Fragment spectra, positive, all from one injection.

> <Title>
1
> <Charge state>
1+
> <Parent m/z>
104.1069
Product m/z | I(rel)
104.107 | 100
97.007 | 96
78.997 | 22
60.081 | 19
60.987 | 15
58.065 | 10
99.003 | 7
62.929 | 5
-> The ion is C5H14NO+. Some main peaks are unassigned, so the spectrum may be mixed. Retention time: 103 s.

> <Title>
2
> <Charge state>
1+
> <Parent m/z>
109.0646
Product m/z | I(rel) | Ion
109.065 | 100 | C7H9O+ precursor
81.070 | 23 | C6H9+
79.054 | 19 | C6H7+
105.003 | 11 | 
81.034 | 8 | C5H5O+
94.041 | 8 | C6H6O+•
100.024 | 7 | 
53.039 | 7 | C4H5+
67.054 | 4 | C5H7+
86.993 | 4 | 
87.004 | 3 | 
68.982 | 3 | 
67.935 | 2 | 
82.014 | 2 | 
72.937 | 2 | 
90.947 | 2 | 
-> Ion C7H9O+, likely [M+H]+ of C7H8O; structure open. Confidence 0.82. Retention time: 112 s.

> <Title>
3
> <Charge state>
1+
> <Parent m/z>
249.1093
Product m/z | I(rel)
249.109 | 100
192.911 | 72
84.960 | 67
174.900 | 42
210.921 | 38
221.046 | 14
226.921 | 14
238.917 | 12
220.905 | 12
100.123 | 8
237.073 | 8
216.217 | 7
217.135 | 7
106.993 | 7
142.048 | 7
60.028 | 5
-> Reads as inorganic or metal-containing ion. Confidence 0.80. Retention time: 100 s.

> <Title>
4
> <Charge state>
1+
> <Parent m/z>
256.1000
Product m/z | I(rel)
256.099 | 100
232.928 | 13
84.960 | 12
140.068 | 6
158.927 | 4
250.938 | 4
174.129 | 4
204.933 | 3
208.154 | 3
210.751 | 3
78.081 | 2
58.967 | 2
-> Best ion formula, uncertain: C12H18NO3S+. This ion alone may not settle the call. Retention time: 103 s.

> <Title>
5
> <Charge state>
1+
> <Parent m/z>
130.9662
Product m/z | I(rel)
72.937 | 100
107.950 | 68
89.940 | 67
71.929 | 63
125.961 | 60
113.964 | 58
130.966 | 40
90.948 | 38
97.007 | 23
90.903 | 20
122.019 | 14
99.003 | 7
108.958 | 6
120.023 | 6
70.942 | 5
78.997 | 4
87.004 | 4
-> Reads as iron adduct ion (FeC2H5NO2+). Confidence 0.97. Retention time: 103 s.

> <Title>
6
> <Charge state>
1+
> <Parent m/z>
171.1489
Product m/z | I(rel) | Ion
171.149 | 100 | C9H19N2O+ precursor
89.071 | 84 | C3H9N2O+
72.045 | 51 | C3H6NO+
148.977 | 32 | 
130.966 | 17 | 
83.085 | 16 | C6H11+
55.055 | 4 | C4H7+
125.961 | 4 | 
102.078 | 3 | 
105.998 | 3 | 
125.849 | 3 | 
72.938 | 3 | 
-> Tentatively 3-Cyclohexyl-1,1-dimethylurea, CN(C)C(=O)NC1CCCCC1 (C9H18N2O, [M+H]+). Confidence 0.57. Retention time: 115 s.
Ranked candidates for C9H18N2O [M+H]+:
  0.57 3-Cyclohexyl-1,1-dimethylurea, CN(C)C(=O)NC1CCCCC1
  0.43 not listed

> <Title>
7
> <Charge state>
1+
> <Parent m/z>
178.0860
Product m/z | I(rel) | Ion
160.075 | 100 | C10H10NO+
178.086 | 21 | C10H12NO2+ precursor
119.049 | 17 | C8H7O+
58.066 | 8 | C3H8N+
161.079 | 5 | 
155.975 | 3 | 
132.081 | 3 | 
-> Likely 5-Hydroxytryptophol, OCCc1c[nH]c2ccc(O)cc12 (C10H11NO2, [M+H]+). Confidence 0.74. Retention time: 111 s.
Ranked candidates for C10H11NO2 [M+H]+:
  0.74 5-Hydroxytryptophol, OCCc1c[nH]c2ccc(O)cc12
  0.26 not listed

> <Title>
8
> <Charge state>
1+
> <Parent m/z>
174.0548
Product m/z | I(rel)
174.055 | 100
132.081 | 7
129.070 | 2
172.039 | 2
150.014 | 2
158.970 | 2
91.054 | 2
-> The ion is C10H8NO2+. A better scan would help confirm this. Retention time: 117 s.

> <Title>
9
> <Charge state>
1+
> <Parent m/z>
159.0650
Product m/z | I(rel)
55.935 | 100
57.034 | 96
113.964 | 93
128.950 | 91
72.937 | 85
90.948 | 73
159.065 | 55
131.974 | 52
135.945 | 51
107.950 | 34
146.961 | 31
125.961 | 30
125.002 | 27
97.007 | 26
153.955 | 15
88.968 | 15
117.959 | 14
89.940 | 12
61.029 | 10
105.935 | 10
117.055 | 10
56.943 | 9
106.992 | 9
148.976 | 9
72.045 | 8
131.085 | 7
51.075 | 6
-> Best ion formula, uncertain: C7H11O4+. Some main peaks are unassigned, so the spectrum may be mixed. Retention time: 104 s.

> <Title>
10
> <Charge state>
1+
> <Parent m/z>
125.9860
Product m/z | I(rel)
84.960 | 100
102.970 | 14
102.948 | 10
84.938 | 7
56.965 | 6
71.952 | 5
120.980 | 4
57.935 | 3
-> Reads as inorganic or metal-containing ion. Confidence 0.80. Retention time: 105 s.

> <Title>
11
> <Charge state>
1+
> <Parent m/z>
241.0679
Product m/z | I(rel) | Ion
181.047 | 100 | C7H10NaO4+
241.067 | 72 | C9H14NaO6+ precursor
159.066 | 25 | 
84.960 | 23 | 
53.028 | 16 | 
-> Tentatively triacetin, CC(=O)OCC(COC(C)=O)OC(C)=O (C9H14O6, [M+Na]+). A better scan would help confirm this. Confidence 0.52. Retention time: 99 s.
Ranked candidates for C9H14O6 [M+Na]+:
  0.52 triacetin, CC(=O)OCC(COC(C)=O)OC(C)=O
  0.04 dimethyl 3-acetyloxypentanedioate, COC(=O)CC(CC(=O)OC)OC(C)=O
  0.44 not listed

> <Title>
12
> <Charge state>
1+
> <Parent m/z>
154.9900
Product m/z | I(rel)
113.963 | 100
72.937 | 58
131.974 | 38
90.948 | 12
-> Reads as inorganic or metal-containing ion. Confidence 0.80. Retention time: 103 s.

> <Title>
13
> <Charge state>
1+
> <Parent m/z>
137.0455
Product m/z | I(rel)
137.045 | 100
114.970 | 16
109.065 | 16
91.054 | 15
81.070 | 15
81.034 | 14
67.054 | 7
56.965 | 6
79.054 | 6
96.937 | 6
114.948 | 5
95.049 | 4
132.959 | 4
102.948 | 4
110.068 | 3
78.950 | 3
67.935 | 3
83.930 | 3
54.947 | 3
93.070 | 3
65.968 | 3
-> Best ion formula, uncertain: C5H5N4O+. This spectrum alone may not be enough to confirm it. Retention time: 114 s.

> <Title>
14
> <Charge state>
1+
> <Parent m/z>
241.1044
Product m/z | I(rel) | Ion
241.104 | 100 | C10H18NaO5+ precursor
181.047 | 18 | C7H10NaO4+
223.095 | 7 | C10H16NaO4+
154.117 | 5 | 
74.031 | 4 | 
135.067 | 4 | 
-> Best ion formula, uncertain: C10H18NaO5+. Confidence 0.70. Retention time: 114 s.

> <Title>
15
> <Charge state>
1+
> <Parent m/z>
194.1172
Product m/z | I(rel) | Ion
194.117 | 100 | C11H16NO2+ precursor
135.044 | 62 | C8H7O2+
58.065 | 18 | C3H8N+
107.049 | 3 | C7H7O+
188.924 | 3 | 
136.047 | 3 | 
-> Tentatively (4-carboxyphenyl)methyl-trimethylazanium, C[N+](C)(C)Cc1ccc(C(=O)O)cc1 (C11H16NO2, [M]+). Confidence 0.58. Retention time: 106 s.
Ranked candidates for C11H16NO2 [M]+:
  0.58 (4-carboxyphenyl)methyl-trimethylazanium, C[N+](C)(C)Cc1ccc(C(=O)O)cc1
  0.06 (3-carboxyphenyl)methyl-trimethylazanium, C[N+](C)(C)Cc1cccc(C(=O)O)c1
  0.36 not listed

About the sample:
Organism or sample type: Mus musculus
Acquired on: Q Exactive
Preparation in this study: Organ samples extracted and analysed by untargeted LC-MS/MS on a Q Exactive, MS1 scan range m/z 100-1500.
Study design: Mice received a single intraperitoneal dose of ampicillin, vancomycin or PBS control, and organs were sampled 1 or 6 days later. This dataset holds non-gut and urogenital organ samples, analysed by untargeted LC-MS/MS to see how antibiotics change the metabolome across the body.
Sex: female
Material: heart
Data set: ABX 3D Mouse Plates 22-28
Tags: 3DMouse
MassIVE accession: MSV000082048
